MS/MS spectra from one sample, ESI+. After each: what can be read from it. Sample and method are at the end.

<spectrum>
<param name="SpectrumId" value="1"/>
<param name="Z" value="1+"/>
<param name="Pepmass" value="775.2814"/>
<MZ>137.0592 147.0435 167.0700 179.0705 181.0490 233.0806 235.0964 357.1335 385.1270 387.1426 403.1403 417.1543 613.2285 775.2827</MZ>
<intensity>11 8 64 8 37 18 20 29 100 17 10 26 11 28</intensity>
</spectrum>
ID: The ion is C38H47O17+. Class: Lignan glycosides. Retention 5.1 min.
Peak formulas, by exact mass: 137.0592 C8H9O2+ | 147.0435 C9H7O2+ | 167.0700 C9H11O3+ | 179.0705 C10H11O3+ | 233.0806 C13H13O4+ | 235.0964 C13H15O4+ | 357.1335 C20H21O6+ | 403.1403 C21H23O8+ | 417.1543 C22H25O8+ | 613.2285 C32H37O12+ (C6H10O5 lost) | 775.2827 precursor

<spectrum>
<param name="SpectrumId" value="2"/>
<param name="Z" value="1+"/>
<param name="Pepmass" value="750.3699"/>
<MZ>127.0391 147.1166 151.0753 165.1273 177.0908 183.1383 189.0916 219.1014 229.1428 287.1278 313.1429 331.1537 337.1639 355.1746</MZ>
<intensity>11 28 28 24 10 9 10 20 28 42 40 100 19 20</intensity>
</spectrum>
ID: Low-mass fragments fit 127.0391 C6H7O3+. Retention 6.1 min.

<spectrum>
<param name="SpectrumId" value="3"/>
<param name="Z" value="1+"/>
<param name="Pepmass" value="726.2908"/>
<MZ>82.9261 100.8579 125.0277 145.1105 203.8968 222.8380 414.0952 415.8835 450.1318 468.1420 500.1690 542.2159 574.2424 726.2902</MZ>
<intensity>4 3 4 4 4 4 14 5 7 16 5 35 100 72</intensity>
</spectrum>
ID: Formula candidates: C41H44NO11+ (score 0.54, explains 73%). Top candidate: [M+H]+ of C41H43NO11. Retention 6.8 min.

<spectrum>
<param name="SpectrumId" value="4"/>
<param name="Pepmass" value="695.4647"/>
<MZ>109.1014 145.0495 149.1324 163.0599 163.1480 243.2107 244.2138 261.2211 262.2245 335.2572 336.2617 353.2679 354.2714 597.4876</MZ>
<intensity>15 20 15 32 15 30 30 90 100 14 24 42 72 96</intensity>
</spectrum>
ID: Best ion formula, uncertain: C39H68O8P+. Class: Glycerophospholipids. Retention 7.5 min.
Peak formulas, by exact mass: 109.1014 C8H13+ | 145.0495 C6H9O4+ | 149.1324 C11H17+ | 163.0599 C6H11O5+ | 163.1480 C12H19+ | 243.2107 C18H27+ | 261.2211 C18H29O+ | 597.4876 C39H65O4+ (H3PO4 lost)

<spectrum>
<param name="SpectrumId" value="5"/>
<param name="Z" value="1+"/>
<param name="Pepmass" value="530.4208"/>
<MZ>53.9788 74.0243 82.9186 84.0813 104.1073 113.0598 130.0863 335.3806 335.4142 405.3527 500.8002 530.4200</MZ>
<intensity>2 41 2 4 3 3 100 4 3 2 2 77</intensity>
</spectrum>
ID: Formula candidates: C33H56NO4+ (score 0.87, explains 75%). If C33H56NO4+: peaks explained: 130.0863 C6H12NO2+, 84.0813 C5H10N+, 74.0243 C2H4NO2+. Retention 7.6 min.

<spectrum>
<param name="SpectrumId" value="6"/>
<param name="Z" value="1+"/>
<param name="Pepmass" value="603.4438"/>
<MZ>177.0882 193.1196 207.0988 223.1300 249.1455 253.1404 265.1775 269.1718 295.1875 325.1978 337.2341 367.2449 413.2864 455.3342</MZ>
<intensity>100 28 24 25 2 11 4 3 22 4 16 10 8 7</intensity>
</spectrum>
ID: Not annotated. Retention 8.3 min.

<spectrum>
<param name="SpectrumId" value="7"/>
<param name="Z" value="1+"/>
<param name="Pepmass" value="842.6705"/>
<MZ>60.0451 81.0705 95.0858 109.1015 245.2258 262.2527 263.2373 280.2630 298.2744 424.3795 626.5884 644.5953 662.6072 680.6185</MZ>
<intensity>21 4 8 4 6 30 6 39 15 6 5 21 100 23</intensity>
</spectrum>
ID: The ion is C48H92NO10+. Retention 8.4 min.

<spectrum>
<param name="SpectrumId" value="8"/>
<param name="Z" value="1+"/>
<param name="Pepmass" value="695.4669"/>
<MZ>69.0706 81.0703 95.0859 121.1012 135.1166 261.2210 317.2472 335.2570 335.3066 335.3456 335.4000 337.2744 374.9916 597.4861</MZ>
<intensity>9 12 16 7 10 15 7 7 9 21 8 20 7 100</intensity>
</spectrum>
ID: The ion is C39H68O8P+. Retention 8.5 min.

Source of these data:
Species: Ulmus rubra
Instrument: Orbitrap Fusion
This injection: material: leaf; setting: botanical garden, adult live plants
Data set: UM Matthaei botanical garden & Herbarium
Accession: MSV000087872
